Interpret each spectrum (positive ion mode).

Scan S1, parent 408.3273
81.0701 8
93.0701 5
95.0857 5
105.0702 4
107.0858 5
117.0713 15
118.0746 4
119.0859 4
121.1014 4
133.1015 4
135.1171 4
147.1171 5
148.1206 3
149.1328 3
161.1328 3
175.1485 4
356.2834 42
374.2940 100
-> Low-mass fragments fit 107.0858 C8H11+, 93.0701 C7H9+, 81.0701 C6H9+. No formula scored well. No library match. tR 9.5 min.

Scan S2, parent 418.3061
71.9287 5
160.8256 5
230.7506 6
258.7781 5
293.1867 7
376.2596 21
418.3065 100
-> Ion formula probably C24H40N3O3+. Another ion of the same compound would help confirm this. tR 9.7 min.

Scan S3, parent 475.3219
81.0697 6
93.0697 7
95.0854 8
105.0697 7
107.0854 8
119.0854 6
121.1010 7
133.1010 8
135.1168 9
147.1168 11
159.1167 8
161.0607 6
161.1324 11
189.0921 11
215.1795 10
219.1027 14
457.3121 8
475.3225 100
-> Losses from the precursor: H2O to 457.3121. Low-mass fragments fit 161.1324 C12H17+, 159.1167 C12H15+, 147.1168 C11H15+, 135.1168 C10H15+, 133.1010 C10H13+, 121.1010 C9H13+, 119.0854 C9H11+, 107.0854 C8H11+, 105.0697 C8H9+, 95.0854 C7H11+, 93.0697 C7H9+, 81.0697 C6H9+. No formula scored well. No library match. tR 9.4 min.

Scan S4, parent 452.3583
75.9118 19
89.0596 41 C4H9O2+
99.0807 25 C6H11O+
103.0388 55 C4H7O3+
119.0759 24
120.8803 25
131.0701 31 C6H11O3+
133.0859 48 C6H13O3+
145.1231 25 C8H17O2+
153.1056 25
155.0703 34 C8H11O3+
207.1230 46 C9H19O5+
228.8462 26
253.1282 100 C10H21O7+
278.9514 25
317.1968 27
-> C23H50NO7+; most likely C23H46O7 as [M+NH4]+. No structure assigned. This scan alone may not settle the call. (p = 0.88). tR 11.0 min.

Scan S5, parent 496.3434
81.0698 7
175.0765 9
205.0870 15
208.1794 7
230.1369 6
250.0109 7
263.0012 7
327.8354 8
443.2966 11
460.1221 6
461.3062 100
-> Losses from the precursor: H2O + NH3 to 461.3062. Low-mass fragments fit 81.0698 C6H9+. No formula scored well. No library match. tR 9.2 min.

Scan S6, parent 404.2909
209.1288 2 C11H17N2O2+
210.9524 2
237.1599 4 C13H21N2O2+
285.1965 2 C18H25N2O+
303.2073 4 C18H27N2O2+
321.2177 6 C18H29N2O3+ (C5H9N lost)
330.2182 10 C19H28N3O2+ (C4H10O lost)
376.2609 10
386.2796 4 C23H36N3O2+ (H2O lost)
404.2916 100 C23H38N3O3+ precursor
-> Composition C23H38N3O3+; not identified further. (p = 0.95). tR 9.3 min.

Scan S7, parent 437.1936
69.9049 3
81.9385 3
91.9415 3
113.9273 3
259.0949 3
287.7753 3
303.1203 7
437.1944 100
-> Composition C24H30NaO6+; not identified further. This scan alone may not settle the call. tR 10.6 min.

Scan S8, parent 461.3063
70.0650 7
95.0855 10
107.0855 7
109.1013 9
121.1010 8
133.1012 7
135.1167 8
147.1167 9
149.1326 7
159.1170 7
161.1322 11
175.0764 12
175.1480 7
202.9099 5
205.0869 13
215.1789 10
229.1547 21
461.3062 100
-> Low-mass fragments fit 161.1322 C12H17+, 159.1170 C12H15+, 149.1326 C11H17+, 147.1167 C11H15+, 135.1167 C10H15+, 133.1012 C10H13+, 121.1010 C9H13+, 109.1013 C8H13+, 107.0855 C8H11+, 95.0855 C7H11+, 70.0650 C4H8N+. Possible markers: 70.0650 (proline immonium). No formula scored well. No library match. tR 9.1 min.

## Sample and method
Organism or sample type: Bifidobacterium longum
Acquired on: Orbitrap Fusion Lumos
Preparation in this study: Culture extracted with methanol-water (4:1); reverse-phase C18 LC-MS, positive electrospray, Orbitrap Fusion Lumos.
Extract: methanol-water (4:1)
Time: 8 hours
Treatment: GR-7 (bile salt hydrolase inhibitor) with cholic acid and deoxycholic acid
Material: culture
Method: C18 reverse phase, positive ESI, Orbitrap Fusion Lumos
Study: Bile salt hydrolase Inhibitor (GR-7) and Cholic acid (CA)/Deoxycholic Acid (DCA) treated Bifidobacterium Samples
Tags: Bifidobacterium, Bile Acids, GR-7
MassIVE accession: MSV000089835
